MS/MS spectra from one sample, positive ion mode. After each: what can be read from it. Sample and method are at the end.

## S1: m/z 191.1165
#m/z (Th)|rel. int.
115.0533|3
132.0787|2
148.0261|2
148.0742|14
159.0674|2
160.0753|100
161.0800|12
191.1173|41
[M+H]+ of C11H14N2O, probably N-Methylserotonin, CNCCc1c[nH]c2ccc(O)cc12. Class: Indoles and derivatives. Confidence 0.77. RT 48 s.
Chance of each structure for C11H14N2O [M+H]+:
  N-Methylserotonin, CNCCc1c[nH]c2ccc(O)cc12, p=0.77
  none of these, p=0.23
Peak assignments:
  148.0742: C9H10NO+
  160.0753: C10H10NO+
  191.1173: precursor

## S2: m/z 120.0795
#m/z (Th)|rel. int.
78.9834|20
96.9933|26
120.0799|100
Ion formula C8H10N+; adduct and structure open. This scan alone may not settle the call. RT 49 s.

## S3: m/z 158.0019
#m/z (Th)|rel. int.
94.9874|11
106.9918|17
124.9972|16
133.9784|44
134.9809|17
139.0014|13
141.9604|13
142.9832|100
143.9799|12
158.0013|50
Likely inorganic or metal-containing ion. Confidence 0.80. RT 50 s.

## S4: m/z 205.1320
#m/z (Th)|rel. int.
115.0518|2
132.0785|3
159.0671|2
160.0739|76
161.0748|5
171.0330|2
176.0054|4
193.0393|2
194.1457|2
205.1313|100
Ion formula C12H17N2O+; adduct and structure open. This scan alone may not settle the call. RT 55 s.

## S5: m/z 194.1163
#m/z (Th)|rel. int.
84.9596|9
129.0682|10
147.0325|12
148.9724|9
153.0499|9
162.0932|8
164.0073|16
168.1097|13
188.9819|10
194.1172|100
Ion formula probably C11H16NO2+. This scan alone may not settle the call. RT 63 s.

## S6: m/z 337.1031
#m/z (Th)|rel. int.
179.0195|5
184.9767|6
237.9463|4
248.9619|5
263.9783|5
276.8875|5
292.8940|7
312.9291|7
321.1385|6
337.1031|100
Ion formula probably C18H18NaO5+. This scan alone may not settle the call. RT 64 s.

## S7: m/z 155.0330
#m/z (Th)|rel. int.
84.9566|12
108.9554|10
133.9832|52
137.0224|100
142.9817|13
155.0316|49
Ion C7H7O4+, likely [M+H]+ of C7H6O4; structure open. Class: Benzene and substituted derivatives. This scan alone may not settle the call. Confidence 0.91. RT 65 s.
Chance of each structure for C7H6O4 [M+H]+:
  2,5-dihydroxybenzoic acid, O=C(O)c1cc(O)ccc1O, p=0.08
  2,3-Dihydroxybenzoic acid, O=C(O)c1cccc(O)c1O, p=0.07
  2,4-Dihydroxybenzoic acid, O=C(O)c1ccc(O)cc1O, p=0.06
  2,6-Dihydroxybenzoic acid, O=C(O)c1c(O)cccc1O, p=0.03
  none of these, p=0.76
Peak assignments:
  137.0224: C7H5O3+

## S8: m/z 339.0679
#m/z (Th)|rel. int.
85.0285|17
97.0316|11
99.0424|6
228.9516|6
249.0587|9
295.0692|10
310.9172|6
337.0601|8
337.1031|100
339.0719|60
Ion formula probably C15H15O9+. This scan alone may not settle the call. Much of the strong signal is not assigned to this ion. RT 66 s.

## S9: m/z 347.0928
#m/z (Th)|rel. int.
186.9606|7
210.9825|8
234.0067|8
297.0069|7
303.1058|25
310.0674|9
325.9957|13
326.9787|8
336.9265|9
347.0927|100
Ion formula probably C12H20NaO10+. This scan alone may not settle the call. RT 67 s.

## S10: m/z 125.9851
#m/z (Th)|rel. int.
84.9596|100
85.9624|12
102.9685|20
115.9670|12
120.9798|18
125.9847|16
Probably not a sample metabolite as such: calcium adduct ion, CaC3H4NO2+. Confidence 0.89. RT 70 s.

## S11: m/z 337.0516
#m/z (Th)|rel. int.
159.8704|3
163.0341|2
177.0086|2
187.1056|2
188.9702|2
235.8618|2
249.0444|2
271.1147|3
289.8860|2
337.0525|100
Ion formula C13H14NaO9+; adduct and structure open. Another ion of the same compound would help confirm this. RT 71 s.

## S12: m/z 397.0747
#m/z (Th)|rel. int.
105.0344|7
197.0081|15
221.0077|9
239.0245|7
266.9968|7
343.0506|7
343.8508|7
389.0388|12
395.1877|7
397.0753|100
Ion formula probably C15H18NaO11+. Another ion of the same compound would help confirm this. RT 71 s.

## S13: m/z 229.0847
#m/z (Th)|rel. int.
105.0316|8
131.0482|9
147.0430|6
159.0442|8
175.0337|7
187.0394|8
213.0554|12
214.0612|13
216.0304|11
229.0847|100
Ion formula probably C14H13O3+. RT 72 s.

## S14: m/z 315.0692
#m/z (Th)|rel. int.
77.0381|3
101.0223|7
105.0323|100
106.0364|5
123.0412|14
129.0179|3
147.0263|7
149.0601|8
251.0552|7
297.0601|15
Tentatively 2-benzoyloxy-3,4,5-trihydroxyhexanedioic acid, O=C(OC(C(=O)O)C(O)C(O)C(O)C(=O)O)c1ccccc1 (C13H14O9, [M+H]+). Confidence 0.64. RT 73 s.
Chance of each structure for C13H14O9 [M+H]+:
  2-benzoyloxy-3,4,5-trihydroxyhexanedioic acid, O=C(OC(C(=O)O)C(O)C(O)C(O)C(=O)O)c1ccccc1, p=0.64
  none of these, p=0.36
Peak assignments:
  101.0223: C4H5O3+
  105.0323: C7H5O+
  149.0601: C9H9O2+
  251.0552: C12H11O6+
  297.0601: C13H13O8+

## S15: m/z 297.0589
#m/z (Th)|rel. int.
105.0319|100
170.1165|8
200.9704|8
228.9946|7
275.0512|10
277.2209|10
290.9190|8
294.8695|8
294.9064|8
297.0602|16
Ion formula probably C13H13O8+. This scan alone may not settle the call. Much of the strong signal is not assigned to this ion. RT 74 s.

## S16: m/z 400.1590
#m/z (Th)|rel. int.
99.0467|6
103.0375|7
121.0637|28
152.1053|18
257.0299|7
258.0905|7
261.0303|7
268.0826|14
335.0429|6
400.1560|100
Ion formula C18H26NO9+; adduct and structure open. This scan alone may not settle the call. RT 76 s.

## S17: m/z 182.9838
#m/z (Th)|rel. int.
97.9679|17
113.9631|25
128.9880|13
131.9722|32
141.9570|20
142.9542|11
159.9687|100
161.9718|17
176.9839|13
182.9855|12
Likely inorganic or metal-containing ion. This scan alone may not settle the call. Confidence 0.78. RT 76 s.

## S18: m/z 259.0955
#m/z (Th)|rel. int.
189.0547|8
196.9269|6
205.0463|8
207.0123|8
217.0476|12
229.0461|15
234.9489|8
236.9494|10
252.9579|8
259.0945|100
Ion formula C15H15O4+; adduct and structure open. This scan alone may not settle the call. RT 78 s.

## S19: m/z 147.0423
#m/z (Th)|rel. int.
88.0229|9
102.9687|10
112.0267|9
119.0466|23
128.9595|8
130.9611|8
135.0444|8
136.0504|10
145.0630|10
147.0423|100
Mass differences fit CO to 119.0466. No confident formula. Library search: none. RT 79 s.

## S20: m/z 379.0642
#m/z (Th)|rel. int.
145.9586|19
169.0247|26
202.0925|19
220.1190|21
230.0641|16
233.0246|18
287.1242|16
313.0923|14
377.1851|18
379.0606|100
Ion formula probably C15H16NaO10+. This scan alone may not settle the call. RT 80 s.

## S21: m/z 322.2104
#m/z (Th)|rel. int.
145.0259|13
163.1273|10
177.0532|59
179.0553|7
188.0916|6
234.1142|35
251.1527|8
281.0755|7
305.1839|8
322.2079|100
Mass differences fit NH3 to 305.1839. Tentative formulas, best first: C17H28N3O3+, score 0.63. The first would be C17H27N3O3 as [M+H]+. If C17H28N3O3+: peaks explained: 305.1839 C17H25N2O3+, 251.1527 C17H19N2+, 234.1142 C13H16NO3+. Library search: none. RT 81 s.

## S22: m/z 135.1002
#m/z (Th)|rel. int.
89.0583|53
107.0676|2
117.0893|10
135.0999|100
[M+H]+ of C6H14O3, probably 2-(2-Ethoxyethoxy)ethanol, CCOCCOCCO. Class: Organooxygen compounds. This scan alone may not settle the call. Confidence 0.75. RT 82 s.
Chance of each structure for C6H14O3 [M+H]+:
  2-(2-Ethoxyethoxy)ethanol, CCOCCOCCO, p=0.75
  none of these, p=0.25
Peak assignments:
  89.0583: C4H9O2+
  135.0999: precursor

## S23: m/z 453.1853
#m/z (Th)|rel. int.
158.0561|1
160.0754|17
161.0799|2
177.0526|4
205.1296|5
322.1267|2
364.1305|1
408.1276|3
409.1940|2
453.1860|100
Ion C21H29N2O9+, likely [M+H]+ of C21H28N2O9; structure open. This scan alone may not settle the call. Confidence 0.89. RT 85 s.
Chance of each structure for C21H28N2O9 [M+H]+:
  CN(C)CCc1c[nH]c2ccc(OC3OC(COC(=O)CC(=O)O)C(O)C(O)C3O)cc12 (in silico), p=0.10
  CN(C)CCc1c[nH]c2cccc(OC3OC(COC(=O)CC(=O)O)C(O)C(O)C3O)c12 (in silico), p=0.05
  none of these, p=0.85
Peak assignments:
  160.0754: C10H10NO+
  322.1267: C16H20NO6+
  408.1276: C19H22NO9+
  409.1940: C20H29N2O7+
  453.1860: precursor

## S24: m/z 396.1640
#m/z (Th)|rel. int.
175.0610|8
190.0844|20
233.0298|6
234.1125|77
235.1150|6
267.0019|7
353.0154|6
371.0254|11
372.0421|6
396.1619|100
Ion C19H26NO8+, likely [M+H]+ of C19H25NO8; structure open. This scan alone may not settle the call. Confidence 0.83. RT 85 s.
Chance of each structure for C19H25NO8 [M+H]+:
  CC(O)Cc1cc(=O)c2cc(OC3OC(CO)C(O)C(O)C3O)ccc2n1C (in silico), p=0.10
  none of these, p=0.90
Peak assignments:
  175.0610: C7H11O5+
  190.0844: C11H12NO2+
  233.0298: C8H9O8+
  234.1125: C13H16NO3+
  396.1619: precursor

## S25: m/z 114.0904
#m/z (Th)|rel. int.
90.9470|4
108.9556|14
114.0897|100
Ion formula C6H12NO+; adduct and structure open. This scan alone may not settle the call. RT 87 s.

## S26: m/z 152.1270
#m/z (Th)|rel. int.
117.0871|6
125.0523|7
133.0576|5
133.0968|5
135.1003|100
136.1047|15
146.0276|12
Ion C6H18NO3+, likely [M+NH4]+ of C6H14O3; structure open. Confidence 0.78. RT 88 s.
Chance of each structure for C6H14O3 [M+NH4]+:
  1,1'-oxydi-2-propanol, CC(O)COCC(C)O, p=0.17
  poly(propylene glycol) macromolecule, CC(O)COC(C)CO, p=0.12
  3-(3-hydroxypropoxy)propan-1-ol, OCCCOCCCO, p=0.07
  none of these, p=0.64
Peak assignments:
  135.1003: C6H15O3+

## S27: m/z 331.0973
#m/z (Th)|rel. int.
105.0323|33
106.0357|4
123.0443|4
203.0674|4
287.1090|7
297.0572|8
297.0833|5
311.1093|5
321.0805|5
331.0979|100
Ion formula probably C12H20NaO9+. Another ion of the same compound would help confirm this. Confidence 0.63. RT 88 s.
Peak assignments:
  123.0443: C7H7O2+
  287.1090: C11H20NaO7+
  331.0979: precursor

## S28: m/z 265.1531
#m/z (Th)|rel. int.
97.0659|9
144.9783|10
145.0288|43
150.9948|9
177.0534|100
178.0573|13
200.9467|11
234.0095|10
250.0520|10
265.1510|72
Small ions: 97.0659 C6H9O+. No confident formula. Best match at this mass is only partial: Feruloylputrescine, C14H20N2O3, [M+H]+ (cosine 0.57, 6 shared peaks). RT 90 s.

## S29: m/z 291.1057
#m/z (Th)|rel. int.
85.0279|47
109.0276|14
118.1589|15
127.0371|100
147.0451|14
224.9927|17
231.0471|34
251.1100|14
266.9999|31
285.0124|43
Ion formula C12H19O8+; adduct and structure open. This scan alone may not settle the call. Much of the strong signal is not assigned to this ion. RT 90 s.

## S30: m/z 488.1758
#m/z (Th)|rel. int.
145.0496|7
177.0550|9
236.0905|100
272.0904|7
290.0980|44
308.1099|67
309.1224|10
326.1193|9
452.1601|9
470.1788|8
Ion formula probably C21H30NO12+. This scan alone may not settle the call. Confidence 0.81. RT 91 s.
Peak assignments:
  145.0496: C6H9O4+
  177.0550: C10H9O3+
  236.0905: C12H14NO4+

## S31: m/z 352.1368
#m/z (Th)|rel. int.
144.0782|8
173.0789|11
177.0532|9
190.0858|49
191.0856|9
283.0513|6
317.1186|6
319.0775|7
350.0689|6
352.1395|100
Ion C17H22NO7+, likely [M+H]+ of C17H21NO7; structure open. This scan alone may not settle the call. Confidence 0.87. RT 92 s.
Chance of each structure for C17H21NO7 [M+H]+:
  Cn1c(=O)cc(COC2OC(CO)C(O)C(O)C2O)c2ccccc21 (in silico), p=0.07
  Cn1c(COC2OC(CO)C(O)C(O)C2O)cc(=O)c2ccccc21 (in silico), p=0.06
  none of these, p=0.87
Peak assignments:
  177.0532: C10H9O3+
  190.0858: C11H12NO2+
  191.0856: C15H11+
  352.1395: precursor

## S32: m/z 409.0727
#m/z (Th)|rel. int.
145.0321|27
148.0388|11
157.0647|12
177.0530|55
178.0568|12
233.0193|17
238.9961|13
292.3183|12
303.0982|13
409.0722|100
Ion formula C16H18NaO11+; adduct and structure open. This scan alone may not settle the call. RT 92 s.

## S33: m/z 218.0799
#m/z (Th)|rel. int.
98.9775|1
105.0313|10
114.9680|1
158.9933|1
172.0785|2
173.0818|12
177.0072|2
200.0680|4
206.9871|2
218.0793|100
Ion formula C12H12NO3+; adduct and structure open. This scan alone may not settle the call. RT 97 s.

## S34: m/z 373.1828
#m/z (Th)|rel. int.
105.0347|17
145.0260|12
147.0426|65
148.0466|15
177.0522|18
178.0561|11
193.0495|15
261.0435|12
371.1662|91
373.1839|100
Ion formula probably C16H30NaO8+. Another ion of the same compound would help confirm this. RT 100 s.

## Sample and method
Sample origin: Citrus sinensis
Mass spectrometer: maXis 4G
Study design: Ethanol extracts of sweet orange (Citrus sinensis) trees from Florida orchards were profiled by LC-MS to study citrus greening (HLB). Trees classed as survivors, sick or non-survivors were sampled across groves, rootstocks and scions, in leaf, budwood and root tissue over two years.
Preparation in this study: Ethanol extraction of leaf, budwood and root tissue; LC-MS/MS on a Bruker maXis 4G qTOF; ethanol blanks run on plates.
Sample: disease rating: 3; setting: orchard grove; extract: ethanol; genotype: rootstock Swingle; material: Roots; strain: Valencia scion
Title: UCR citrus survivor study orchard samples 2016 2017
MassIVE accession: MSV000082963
